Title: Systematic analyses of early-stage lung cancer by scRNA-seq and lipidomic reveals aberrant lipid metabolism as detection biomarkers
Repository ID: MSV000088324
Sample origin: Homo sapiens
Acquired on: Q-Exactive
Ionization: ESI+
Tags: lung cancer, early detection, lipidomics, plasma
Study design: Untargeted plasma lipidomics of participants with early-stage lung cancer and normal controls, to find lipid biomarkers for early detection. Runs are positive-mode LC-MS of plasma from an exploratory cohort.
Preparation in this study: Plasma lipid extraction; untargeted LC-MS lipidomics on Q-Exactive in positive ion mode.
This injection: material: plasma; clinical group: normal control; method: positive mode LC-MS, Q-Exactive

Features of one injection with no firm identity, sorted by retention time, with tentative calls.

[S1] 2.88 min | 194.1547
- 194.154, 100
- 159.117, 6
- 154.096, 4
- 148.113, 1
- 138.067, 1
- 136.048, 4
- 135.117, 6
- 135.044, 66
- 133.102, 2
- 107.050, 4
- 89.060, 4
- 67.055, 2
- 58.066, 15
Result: C12H20NO+; most likely C12H19NO as [M+H]+. No structure assigned.

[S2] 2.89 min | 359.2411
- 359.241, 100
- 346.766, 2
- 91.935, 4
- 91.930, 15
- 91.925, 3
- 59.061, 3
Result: The ion is C17H36NaO6+. This ion alone may not settle the call.

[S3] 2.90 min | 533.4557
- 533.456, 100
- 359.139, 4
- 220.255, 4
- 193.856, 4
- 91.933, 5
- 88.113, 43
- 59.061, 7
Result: The ion is C32H62NaO4+. This ion alone may not settle the call.
